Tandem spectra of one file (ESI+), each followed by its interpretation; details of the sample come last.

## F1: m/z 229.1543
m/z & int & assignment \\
58.0655 & 2 & C3H8N+ (C8H13NO3 lost) \\
60.0811 & 3 & C3H10N+ protonated trimethylamine \\
70.0653 & 8 & C4H8N+ pyrrolinium (proline/pyrrolidine immonium) \\
73.0286 & 1 & C3H5O2+ (C8H16N2O lost) \\
85.0284 & 1 & C4H5O2+ (C7H16N2O lost) \\
97.0282 & 1 & C5H5O2+ (C6H16N2O lost) \\
100.0754 & 1 & C5H10NO+ (C6H11NO2 lost) \\
114.0549 & 1 & C5H8NO2+ (C6H13NO lost) \\
116.0706 & 1 & C5H10NO2+ (C6H11NO lost) \\
124.0758 & 2 & C7H10NO+ (C4H11NO2 lost) \\
142.0862 & 14 & C7H12NO2+ (C4H9NO lost) \\
143.0899 & 1 &  \\
170.0809 & 1 & C8H12NO3+ (C3H9N lost) \\
208.0449 & 1 &  \\
213.0366 & 1 &  \\
229.1543 & 100 & precursor \\
ID: [M]+ of C11H21N2O3, probably Tmap, CC(C(=O)N1CCCC1C(=O)[O-])[N+](C)(C)C. Likely class: Carboxylic acids and derivatives. (p = 0.70). Observed at 17 s.
Ranked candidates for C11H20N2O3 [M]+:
Tmap, CC(C(=O)N1CCCC1C(=O)[O-])[N+](C)(C)C: 70%
none of these: 30%

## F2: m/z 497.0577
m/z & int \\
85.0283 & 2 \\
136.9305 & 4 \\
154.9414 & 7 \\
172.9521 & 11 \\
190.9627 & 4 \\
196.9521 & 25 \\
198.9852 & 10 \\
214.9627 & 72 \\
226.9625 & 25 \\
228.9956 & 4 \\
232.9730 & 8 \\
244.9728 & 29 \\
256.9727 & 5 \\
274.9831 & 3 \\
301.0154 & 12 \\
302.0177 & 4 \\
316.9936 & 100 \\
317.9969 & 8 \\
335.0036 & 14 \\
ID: Likely inorganic or metal-containing ion. (p = 0.80). Observed at 17 s.

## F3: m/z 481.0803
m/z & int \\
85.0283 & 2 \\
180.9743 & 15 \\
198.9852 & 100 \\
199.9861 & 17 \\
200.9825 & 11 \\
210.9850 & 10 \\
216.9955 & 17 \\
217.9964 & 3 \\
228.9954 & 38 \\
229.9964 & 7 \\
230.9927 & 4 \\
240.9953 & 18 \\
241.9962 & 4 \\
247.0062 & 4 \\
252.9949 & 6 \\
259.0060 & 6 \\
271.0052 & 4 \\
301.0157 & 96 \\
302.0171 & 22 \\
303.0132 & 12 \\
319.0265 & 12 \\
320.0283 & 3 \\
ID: Neutral losses: C6H10O5 to 319.0265, C6H12O6 to 301.0157. No formula scored well. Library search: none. Observed at 17 s.

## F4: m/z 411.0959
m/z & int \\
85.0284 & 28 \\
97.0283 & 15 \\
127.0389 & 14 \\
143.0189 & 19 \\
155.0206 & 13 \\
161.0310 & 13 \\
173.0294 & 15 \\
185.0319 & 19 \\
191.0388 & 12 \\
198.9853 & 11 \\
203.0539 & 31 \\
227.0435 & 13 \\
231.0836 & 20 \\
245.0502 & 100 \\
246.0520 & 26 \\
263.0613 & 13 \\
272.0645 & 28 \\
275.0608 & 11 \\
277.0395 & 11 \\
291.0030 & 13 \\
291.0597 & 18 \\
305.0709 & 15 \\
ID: Fragments with one fitting formula: 85.0284 C4H5O2+. Candidate ion formulas, none certain: C16H19N4O7S+ 0.19. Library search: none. Observed at 16 s.

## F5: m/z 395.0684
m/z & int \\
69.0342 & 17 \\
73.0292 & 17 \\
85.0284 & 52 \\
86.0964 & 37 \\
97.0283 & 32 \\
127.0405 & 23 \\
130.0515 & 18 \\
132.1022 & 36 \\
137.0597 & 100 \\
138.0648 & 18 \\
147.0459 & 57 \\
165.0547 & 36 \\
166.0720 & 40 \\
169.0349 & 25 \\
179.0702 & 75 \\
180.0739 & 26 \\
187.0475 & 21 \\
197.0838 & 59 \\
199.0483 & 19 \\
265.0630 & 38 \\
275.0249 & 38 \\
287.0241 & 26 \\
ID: Fragments with one fitting formula: 86.0964 C5H12N+, 85.0284 C4H5O2+, 73.0292 C3H5O2+. Candidate ion formulas, none certain: C14H16N2NaO10+ 0.35. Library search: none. Observed at 20 s.

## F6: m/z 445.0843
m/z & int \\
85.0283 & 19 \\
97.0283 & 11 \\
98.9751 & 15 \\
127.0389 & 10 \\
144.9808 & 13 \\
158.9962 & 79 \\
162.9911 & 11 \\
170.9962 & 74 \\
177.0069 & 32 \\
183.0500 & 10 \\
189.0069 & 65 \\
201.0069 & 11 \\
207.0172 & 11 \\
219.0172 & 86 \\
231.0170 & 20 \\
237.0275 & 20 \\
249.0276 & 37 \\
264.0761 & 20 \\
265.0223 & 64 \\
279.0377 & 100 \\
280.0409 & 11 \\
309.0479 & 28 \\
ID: Neutral losses: C6H12O6 to 265.0223. Fragments with one fitting formula: 85.0283 C4H5O2+. Candidate ion formulas, none certain: C16H21N4O7S2+ 0.09. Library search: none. Observed at 16 s.

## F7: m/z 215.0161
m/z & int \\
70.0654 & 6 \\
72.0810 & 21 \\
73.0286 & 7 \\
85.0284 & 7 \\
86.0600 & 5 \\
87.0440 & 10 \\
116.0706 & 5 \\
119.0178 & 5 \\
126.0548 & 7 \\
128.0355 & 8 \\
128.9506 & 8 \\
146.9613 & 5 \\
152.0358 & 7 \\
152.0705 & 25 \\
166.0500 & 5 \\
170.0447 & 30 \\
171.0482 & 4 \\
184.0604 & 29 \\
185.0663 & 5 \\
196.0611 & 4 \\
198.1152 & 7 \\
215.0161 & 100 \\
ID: Fragments with one fitting formula: 87.0440 C4H7O2+, 85.0284 C4H5O2+, 73.0286 C3H5O2+. No formula scored well. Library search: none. Observed at 20 s.

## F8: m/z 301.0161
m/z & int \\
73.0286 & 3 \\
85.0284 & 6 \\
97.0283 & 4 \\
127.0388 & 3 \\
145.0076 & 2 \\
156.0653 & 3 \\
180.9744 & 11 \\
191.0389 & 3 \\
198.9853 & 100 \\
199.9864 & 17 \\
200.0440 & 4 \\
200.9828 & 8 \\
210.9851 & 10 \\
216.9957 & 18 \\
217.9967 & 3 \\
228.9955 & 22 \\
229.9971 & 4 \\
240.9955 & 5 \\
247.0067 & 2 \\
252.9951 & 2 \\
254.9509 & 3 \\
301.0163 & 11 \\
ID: Fragments with one fitting formula: 85.0284 C4H5O2+. No formula scored well. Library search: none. Observed at 17 s.

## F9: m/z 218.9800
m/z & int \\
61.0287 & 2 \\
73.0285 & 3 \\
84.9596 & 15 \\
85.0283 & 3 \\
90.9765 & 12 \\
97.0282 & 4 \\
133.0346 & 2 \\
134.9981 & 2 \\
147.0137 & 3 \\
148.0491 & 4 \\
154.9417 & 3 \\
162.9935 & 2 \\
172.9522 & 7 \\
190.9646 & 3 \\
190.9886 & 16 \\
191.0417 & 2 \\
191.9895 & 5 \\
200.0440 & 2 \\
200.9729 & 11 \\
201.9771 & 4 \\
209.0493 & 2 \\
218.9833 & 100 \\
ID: Probably not a sample metabolite as such: iron adduct ion, FeC9H9NS+. A better scan would help confirm this. (p = 0.89). Observed at 13 s.

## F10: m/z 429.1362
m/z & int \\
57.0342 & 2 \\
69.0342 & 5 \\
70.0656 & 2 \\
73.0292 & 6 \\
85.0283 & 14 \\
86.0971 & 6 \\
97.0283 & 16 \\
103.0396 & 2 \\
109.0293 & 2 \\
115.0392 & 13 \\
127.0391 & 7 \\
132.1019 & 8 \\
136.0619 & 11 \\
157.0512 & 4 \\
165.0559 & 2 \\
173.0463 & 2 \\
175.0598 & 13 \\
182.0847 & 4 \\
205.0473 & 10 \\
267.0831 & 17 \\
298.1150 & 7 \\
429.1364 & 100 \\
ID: Neutral losses: C6H10O5 to 267.0831. Fragments with one fitting formula: 115.0392 C5H7O3+, 109.0293 C6H5O2+, 86.0971 C5H12N+, 85.0283 C4H5O2+, 73.0292 C3H5O2+, 70.0656 C4H8N+, 57.0342 C3H5O+. No formula scored well. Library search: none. Observed at 21 s.

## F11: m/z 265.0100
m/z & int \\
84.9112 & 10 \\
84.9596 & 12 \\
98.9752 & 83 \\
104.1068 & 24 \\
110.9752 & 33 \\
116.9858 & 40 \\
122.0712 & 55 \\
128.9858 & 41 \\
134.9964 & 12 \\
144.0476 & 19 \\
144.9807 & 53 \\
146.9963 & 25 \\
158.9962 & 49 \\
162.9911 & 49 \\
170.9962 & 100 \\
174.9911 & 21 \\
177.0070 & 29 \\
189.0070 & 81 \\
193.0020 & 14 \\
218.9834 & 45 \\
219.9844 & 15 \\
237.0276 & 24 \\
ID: Probably not a sample metabolite as such: calcium adduct ion, CaC6H11NO8+. (p = 0.67). Observed at 14 s.

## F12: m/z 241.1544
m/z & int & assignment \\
58.0655 & 3 & C3H8N+ (C9H13NO3 lost) \\
72.9372 & 1 &  \\
84.0807 & 2 & C5H10N+ (C7H11NO3 lost) \\
85.0284 & 2 & C4H5O2+ (C8H16N2O lost) \\
87.0440 & 1 & C4H7O2+ (C8H14N2O lost) \\
90.9475 & 1 &  \\
112.0392 & 3 & C5H6NO2+ (C7H15NO lost) \\
126.0549 & 3 & C6H8NO2+ (C6H13NO lost) \\
127.0391 & 1 & C6H7O3+ (C6H14N2 lost) \\
128.1070 & 2 & C7H14NO+ (C5H7NO2 lost) \\
140.0340 & 1 & C6H6NO3+ (C6H15N lost) \\
145.9660 & 1 &  \\
149.9609 & 1 &  \\
152.0704 & 1 & C8H10NO2+ (C4H11NO lost) \\
161.9608 & 1 &  \\
170.0447 & 1 &  \\
191.9715 & 1 &  \\
196.0604 & 1 &  \\
196.0967 & 13 & C10H14NO3+ (C2H7N lost) \\
224.0552 & 1 &  \\
224.0898 & 1 &  \\
241.1542 & 100 & precursor \\
ID: Tentative composition C12H21N2O3+. (p = 0.66). Observed at 19 s.

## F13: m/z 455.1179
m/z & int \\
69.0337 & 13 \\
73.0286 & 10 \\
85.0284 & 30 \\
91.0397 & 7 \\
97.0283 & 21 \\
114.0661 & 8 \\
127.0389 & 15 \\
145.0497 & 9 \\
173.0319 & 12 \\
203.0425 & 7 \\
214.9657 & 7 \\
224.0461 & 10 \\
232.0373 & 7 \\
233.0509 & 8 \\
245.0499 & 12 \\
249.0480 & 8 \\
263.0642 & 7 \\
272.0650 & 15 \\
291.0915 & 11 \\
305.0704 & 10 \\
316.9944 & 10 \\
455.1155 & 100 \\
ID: Fragments with one fitting formula: 85.0284 C4H5O2+, 73.0286 C3H5O2+. No formula scored well. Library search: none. Observed at 17 s.

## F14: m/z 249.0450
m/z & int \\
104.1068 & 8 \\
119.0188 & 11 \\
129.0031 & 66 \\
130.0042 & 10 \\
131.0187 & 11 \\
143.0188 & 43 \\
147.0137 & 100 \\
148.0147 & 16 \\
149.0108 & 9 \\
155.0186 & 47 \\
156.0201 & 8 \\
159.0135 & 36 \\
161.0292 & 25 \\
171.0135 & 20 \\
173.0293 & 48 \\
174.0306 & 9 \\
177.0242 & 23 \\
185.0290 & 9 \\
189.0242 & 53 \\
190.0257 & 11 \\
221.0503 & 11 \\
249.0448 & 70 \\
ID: Neutral losses: CO to 221.0503, C2H4O2 to 189.0242. Candidate ion formulas, none certain: C12H7F2N2O2+ 0.59. Top candidate: [M+H]+ of C12H6F2N2O2. If C12H7F2N2O2+: fragments: 221.0503 C11H7F2N2O+, 177.0242 C9H3F2N2+. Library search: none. Observed at 14 s.

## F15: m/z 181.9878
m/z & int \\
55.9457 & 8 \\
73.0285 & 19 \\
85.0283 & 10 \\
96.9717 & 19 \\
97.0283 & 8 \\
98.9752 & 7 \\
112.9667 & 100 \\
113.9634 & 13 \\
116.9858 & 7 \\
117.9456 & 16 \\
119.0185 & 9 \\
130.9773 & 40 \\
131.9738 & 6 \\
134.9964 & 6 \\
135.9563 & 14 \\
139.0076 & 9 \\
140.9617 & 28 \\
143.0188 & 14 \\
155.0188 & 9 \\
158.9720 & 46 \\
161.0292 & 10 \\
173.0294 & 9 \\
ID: Likely inorganic or metal-containing ion. (p = 0.80). Observed at 14 s.

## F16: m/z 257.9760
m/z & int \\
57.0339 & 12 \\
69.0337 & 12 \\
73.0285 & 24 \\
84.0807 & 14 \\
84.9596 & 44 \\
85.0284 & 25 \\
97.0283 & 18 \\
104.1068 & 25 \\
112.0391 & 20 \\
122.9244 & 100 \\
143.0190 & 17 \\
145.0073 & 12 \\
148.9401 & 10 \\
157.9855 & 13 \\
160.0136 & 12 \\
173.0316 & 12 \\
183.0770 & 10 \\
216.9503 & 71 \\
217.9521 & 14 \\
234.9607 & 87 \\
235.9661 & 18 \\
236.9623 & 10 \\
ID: Likely inorganic or metal-containing ion. A better scan would help confirm this. (p = 0.78). Observed at 14 s.

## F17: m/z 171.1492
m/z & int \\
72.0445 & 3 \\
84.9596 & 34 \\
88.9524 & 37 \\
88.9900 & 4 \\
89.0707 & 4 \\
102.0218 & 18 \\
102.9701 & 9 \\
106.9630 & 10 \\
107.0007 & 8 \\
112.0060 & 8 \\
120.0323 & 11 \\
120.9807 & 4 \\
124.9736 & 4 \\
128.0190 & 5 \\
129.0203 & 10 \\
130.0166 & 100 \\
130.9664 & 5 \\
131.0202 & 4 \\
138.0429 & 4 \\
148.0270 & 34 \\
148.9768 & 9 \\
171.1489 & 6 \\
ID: Tentative composition C9H19N2O+. A better scan would help confirm this. Much of the strong signal is not assigned to this ion. Observed at 13 s.

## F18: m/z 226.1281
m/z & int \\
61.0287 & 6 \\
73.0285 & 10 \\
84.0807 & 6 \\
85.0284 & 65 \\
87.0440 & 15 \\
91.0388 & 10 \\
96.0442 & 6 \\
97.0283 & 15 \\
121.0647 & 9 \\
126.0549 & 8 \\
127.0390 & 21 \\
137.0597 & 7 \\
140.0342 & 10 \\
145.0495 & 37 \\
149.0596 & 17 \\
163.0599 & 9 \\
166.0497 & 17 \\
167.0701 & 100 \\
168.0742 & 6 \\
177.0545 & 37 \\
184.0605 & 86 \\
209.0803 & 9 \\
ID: C8H20NO6+; most likely C8H16O6 as [M+NH4]+. No structure assigned. Much of the strong signal is not assigned to this ion. Observed at 21 s.

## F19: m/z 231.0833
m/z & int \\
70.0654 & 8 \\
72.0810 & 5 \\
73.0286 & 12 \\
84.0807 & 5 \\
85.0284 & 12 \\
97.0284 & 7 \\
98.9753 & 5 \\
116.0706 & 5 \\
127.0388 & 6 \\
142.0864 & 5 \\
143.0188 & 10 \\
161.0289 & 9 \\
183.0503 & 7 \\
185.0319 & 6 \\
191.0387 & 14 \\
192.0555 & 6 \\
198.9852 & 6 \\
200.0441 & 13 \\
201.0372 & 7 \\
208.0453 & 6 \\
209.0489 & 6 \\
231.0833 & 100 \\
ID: Fragments with one fitting formula: 84.0807 C5H10N+, 73.0286 C3H5O2+. No formula scored well. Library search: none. Observed at 16 s.

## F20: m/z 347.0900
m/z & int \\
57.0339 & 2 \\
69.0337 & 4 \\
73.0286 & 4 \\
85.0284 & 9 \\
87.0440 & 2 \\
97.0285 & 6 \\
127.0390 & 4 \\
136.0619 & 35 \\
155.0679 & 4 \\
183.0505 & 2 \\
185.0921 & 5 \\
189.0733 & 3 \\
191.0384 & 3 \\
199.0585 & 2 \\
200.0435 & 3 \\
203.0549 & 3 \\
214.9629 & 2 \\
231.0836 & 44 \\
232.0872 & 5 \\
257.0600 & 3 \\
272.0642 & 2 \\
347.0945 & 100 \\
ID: Fragments with one fitting formula: 85.0284 C4H5O2+, 73.0286 C3H5O2+, 57.0339 C3H5O+. No formula scored well. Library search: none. Observed at 18 s.

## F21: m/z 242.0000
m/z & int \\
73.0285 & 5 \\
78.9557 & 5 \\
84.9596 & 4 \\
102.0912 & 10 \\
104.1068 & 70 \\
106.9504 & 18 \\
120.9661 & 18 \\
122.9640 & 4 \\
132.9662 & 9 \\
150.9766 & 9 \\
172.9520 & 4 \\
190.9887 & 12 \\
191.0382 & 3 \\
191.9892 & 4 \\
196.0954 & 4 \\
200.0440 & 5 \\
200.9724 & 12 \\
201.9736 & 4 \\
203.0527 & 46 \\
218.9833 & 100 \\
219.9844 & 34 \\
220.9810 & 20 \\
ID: Likely inorganic or metal-containing ion. A better scan would help confirm this. (p = 0.78). Observed at 14 s.

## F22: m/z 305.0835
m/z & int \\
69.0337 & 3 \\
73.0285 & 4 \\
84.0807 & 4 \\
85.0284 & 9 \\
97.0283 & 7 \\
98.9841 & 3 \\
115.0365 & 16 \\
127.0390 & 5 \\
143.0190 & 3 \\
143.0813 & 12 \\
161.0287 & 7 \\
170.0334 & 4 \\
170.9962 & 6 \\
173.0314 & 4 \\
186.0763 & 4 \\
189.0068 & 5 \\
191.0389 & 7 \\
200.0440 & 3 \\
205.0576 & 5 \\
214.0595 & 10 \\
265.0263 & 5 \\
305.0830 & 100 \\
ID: Fragments with one fitting formula: 85.0284 C4H5O2+, 84.0807 C5H10N+, 73.0285 C3H5O2+. No formula scored well. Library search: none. Observed at 18 s.

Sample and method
Species: Homo sapiens
Acquired on: Q Exactive
Preparation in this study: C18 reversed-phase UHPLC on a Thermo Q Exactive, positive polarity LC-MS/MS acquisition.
Material: feces
Method: C18 RP-UHPLC, positive mode, Q Exactive
Dataset: ONR HumanStudy
Tags: Sleep
Repository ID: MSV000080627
